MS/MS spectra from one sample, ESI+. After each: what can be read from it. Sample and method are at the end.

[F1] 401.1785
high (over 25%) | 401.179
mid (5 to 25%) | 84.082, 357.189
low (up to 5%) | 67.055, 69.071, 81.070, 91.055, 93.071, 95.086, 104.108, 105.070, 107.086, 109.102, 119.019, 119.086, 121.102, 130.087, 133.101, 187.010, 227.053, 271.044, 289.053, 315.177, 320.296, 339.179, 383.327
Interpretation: Precursor loses CO2 to 357.189. Low-mass fragments fit 130.087 C6H12NO2+, 121.102 C9H13+, 119.086 C9H11+, 109.102 C8H13+, 95.086 C7H11+, 93.071 C7H9+, 91.055 C7H7+, 81.070 C6H9+, 67.055 C5H7+. No confident formula. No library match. Collision energy 27.5.

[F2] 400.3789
high (over 25%) | 88.076 [C4H10NO+], 338.342 [C22H44NO+ loss of C2H6O2], 400.379 [C24H50NO3+ precursor]
mid (5 to 25%) | 55.055 [C4H7+], 69.071 [C5H9+], 70.066 [C4H8N+], 102.092 [C5H12NO+]
low (up to 5%) | 57.071 [C4H9+], 58.066 [C3H8N+], 71.086 [C5H11+], 74.061 [C3H8NO+], 83.086 [C6H11+], 86.097 [C5H12N+], 97.102 [C7H13+], 132.102 [C6H14NO2+], 382.371
Interpretation: Likely formula C24H49NO3 ([M+H]+, ion C24H50NO3+). Confidence 0.73. Collision energy 27.5.
Structure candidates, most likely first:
CCCCCCCCC=CCCCCCCCCN(CCO)CCOCCO as [M+H]+: 34%
tris(2-hydroxyethyl)-[(Z)-octadec-9-enyl]azanium, CCCCCCCCC=CCCCCCCCC[N+](CCO)(CCO)CCO as [M]+: 4%
something else: 62%

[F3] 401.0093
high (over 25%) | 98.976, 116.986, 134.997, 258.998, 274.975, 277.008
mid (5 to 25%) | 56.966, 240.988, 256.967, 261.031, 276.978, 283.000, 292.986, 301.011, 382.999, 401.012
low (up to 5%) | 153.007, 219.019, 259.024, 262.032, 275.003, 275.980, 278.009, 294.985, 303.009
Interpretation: Reads as calcium adduct ion (CaC13H15NO9S+). Confidence 0.72. Collision energy 27.5.

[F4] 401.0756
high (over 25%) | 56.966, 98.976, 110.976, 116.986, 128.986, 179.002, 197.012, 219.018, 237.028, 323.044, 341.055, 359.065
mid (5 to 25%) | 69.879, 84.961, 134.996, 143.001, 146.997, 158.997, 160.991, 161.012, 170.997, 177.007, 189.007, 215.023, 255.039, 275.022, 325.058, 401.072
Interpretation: Reads as calcium adduct ion (CaC15H21O10+). Confidence 0.75. Collision energy 27.5.

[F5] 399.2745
high (over 25%) | 55.055 [C4H7+], 57.071 [C4H9+], 67.055 [C5H7+], 69.034 [C4H5O+], 69.071 [C5H9+], 79.055 [C6H7+], 81.034 [C5H5O+], 81.071 [C6H9+], 83.086 [C6H11+], 85.029 [C4H5O2+], 91.055 [C7H7+], 93.070 [C7H9+], 95.086 [C7H11+], 97.102 [C7H13+], 105.070 [C8H9+], 107.086 [C8H11+], 109.102 [C8H13+], 121.102 [C9H13+], 135.117 [C10H15+], 237.222 [C16H29O+], 296.295, 345.242, 363.253 [C22H35O4+ loss of 2 H2O]
mid (5 to 25%) | 97.029 [C5H5O2+], 111.045 [C6H7O2+], 119.086 [C9H11+], 219.211 [C16H27+], 381.264 [C22H37O5+ loss of H2O]
Interpretation: Likely formula C22H38O6 ([M+H]+, ion C22H39O6+). Confidence 0.72. Collision energy 27.5.

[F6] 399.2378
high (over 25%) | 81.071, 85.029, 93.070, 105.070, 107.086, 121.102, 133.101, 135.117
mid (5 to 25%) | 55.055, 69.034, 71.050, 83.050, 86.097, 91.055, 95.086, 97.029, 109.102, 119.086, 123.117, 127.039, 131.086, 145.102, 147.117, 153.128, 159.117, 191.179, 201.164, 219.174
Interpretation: Precursor loses C6H12O6 to 219.174. Low-mass fragments fit 159.117 C12H15+, 153.128 C10H17O+, 145.102 C11H13+, 135.117 C10H15+, 133.101 C10H13+, 131.086 C10H11+, 127.039 C6H7O3+, 123.117 C9H15+, 121.102 C9H13+, 119.086 C9H11+, 109.102 C8H13+, 107.086 C8H11+, 105.070 C8H9+, 97.029 C5H5O2+, 95.086 C7H11+, 93.070 C7H9+, 91.055 C7H7+, 85.029 C4H5O2+, 83.050 C5H7O+, 81.071 C6H9+. No confident formula. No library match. Collision energy 27.5.

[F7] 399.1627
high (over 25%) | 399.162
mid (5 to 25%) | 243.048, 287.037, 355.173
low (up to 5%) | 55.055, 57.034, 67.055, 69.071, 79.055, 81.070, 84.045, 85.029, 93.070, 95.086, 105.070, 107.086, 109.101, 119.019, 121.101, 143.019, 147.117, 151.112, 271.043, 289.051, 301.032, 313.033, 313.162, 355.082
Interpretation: Precursor loses CO2 to 355.173. Low-mass fragments fit 151.112 C10H15O+, 121.101 C9H13+, 109.101 C8H13+, 107.086 C8H11+, 105.070 C8H9+, 95.086 C7H11+, 93.070 C7H9+, 85.029 C4H5O2+, 84.045 C4H6NO+, 81.070 C6H9+, 79.055 C6H7+, 69.071 C5H9+. No confident formula. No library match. Collision energy 27.5.

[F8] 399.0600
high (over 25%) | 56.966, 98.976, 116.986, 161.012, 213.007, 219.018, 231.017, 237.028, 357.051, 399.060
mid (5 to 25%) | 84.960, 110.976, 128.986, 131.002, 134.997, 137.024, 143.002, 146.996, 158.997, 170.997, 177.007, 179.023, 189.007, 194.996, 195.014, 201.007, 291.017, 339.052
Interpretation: Reads as calcium adduct ion (CaC15H19O10+). Confidence 0.56. Collision energy 27.5.

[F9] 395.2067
high (over 25%) | 127.039 [C6H7O3+], 321.170 [C18H25O5+ loss of C3H6O2]
mid (5 to 25%) | 55.055 [C4H7+], 67.055 [C5H7+], 69.071 [C5H9+], 81.071 [C6H9+], 83.086 [C6H11+], 93.071 [C7H9+], 95.086 [C7H11+], 107.086 [C8H11+], 111.008 [C5H3O3+], 149.133 [C11H17+], 279.159 [C16H23O4+], 293.175 [C17H25O4+]
low (up to 5%) | 68.998 [C3HO2+], 79.055 [C6H7+]
Interpretation: Ion formula probably C21H31O7+. Confidence 0.83. Collision energy 27.5.

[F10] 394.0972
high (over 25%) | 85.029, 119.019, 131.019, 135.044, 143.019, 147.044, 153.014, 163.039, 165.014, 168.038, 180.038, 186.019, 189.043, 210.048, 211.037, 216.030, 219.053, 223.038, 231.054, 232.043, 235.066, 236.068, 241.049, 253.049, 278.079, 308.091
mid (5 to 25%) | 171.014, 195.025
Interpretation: Low-mass fragments fit 85.029 C4H5O2+. No confident formula. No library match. Collision energy 27.5.

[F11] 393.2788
high (over 25%) | 67.055 [C5H7+], 79.055 [C6H7+], 81.071 [C6H9+], 91.055 [C7H7+], 93.071 [C7H9+], 95.050 [C6H7O+], 95.086 [C7H11+], 105.070 [C8H9+], 107.086 [C8H11+], 109.102 [C8H13+], 117.070 [C9H9+], 119.086 [C9H11+], 121.102 [C9H13+], 131.086 [C10H11+], 133.101 [C10H13+], 143.086 [C11H11+], 145.101 [C11H13+], 157.101 [C12H13+], 159.117 [C12H15+], 171.117 [C13H15+]
mid (5 to 25%) | 55.055 [C4H7+], 109.065 [C7H9O+], 121.065 [C8H9O+], 129.070 [C10H9+], 142.078 [C11H10+•], 147.117 [C11H15+], 169.102 [C13H13+], 173.133 [C13H17+]
Interpretation: Likely formula C27H36O2 ([M+H]+, ion C27H37O2+). Confidence 0.74. Collision energy 27.5.
Structure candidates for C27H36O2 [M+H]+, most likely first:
3-hydroxy-10'-apo-alpha-carotenal, CC(C=CC=O)=CC=CC=C(C)C=CC=C(C)C=CC1C(C)=CC(O)CC1(C)C: 37%
something else: 63%

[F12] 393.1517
high (over 25%) | 216.088, 240.088, 300.109 [C14H14N5O3+ loss of C2H7NO3]
mid (5 to 25%) | 204.088 [C9H10N5O+], 218.104, 225.065, 230.104, 246.099, 393.152 [C16H21N6O6+ precursor]
low (up to 5%) | 268.083, 361.126 [C15H17N6O5+ loss of CH4O], 375.142 [C16H19N6O5+ loss of H2O]
Interpretation: [M+H]+ of C16H20N6O6; best candidate, uncertain: COC(=O)NC(C(=O)OC)C(O)Cc1c(C)nc2n(C)c3nc[nH]c3c(=O)n12. Likely class: Carboxylic acids and derivatives. Confidence 0.66. Collision energy 27.5.
Structure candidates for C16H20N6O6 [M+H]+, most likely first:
COC(=O)NC(C(=O)OC)C(O)Cc1c(C)nc2n(C)c3nc[nH]c3c(=O)n12: 66%
COC(=O)NC(CC(O)c1c(C)nc2n(C)c3nc[nH]c3c(=O)n12)C(=O)OC (in silico): 3%
something else: 31%

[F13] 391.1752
high (over 25%) | 111.008 [C5H3O3+], 127.039 [C6H7O3+], 237.149 [C14H21O3+], 265.144 [C15H21O4+]
mid (5 to 25%) | 55.055 [C4H7+], 67.055 [C5H7+], 68.998 [C3HO2+], 69.071 [C5H9+], 81.071 [C6H9+], 83.086 [C6H11+], 93.070 [C7H9+], 97.065 [C6H9O+], 107.086 [C8H11+], 135.117 [C10H15+], 139.039 [C7H7O3+], 149.023 [C8H5O3+], 149.133 [C11H17+], 195.138 [C12H19O2+], 213.149 [C12H21O3+], 391.175 [C21H27O7+ precursor]
low (up to 5%) | 79.055 [C6H7+], 95.086 [C7H11+], 111.044 [C6H7O2+], 111.081 [C7H11O+], 121.102 [C9H13+], 177.128 [C12H17O+], 349.164
Interpretation: Ion formula probably C21H27O7+. Confidence 0.83. Collision energy 27.5.

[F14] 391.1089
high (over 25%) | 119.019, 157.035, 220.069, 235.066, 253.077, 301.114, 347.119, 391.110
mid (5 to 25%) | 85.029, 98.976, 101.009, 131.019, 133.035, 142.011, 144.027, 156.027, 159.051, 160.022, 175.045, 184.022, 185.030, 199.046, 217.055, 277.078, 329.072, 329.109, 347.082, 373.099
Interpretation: Precursor loses H2O to 373.099, CO2 to 347.119. Low-mass fragments fit 85.029 C4H5O2+. No confident formula. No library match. Collision energy 27.5.

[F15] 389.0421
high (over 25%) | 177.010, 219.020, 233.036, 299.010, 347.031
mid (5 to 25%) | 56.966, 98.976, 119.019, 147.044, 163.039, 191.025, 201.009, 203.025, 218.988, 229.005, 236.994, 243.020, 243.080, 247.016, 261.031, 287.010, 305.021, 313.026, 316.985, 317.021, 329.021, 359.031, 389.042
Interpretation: Precursor loses C2H2O to 347.031. Formula candidates: C15H12F3N2O5S+, score 0.11. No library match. Collision energy 27.5.

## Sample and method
Study organism: Nephrolepis auriculata
Mass spectrometer: Q Exactive
Title: Reference metabolome of Nephrolepis auriculata, several tissues, redundant spectra removed
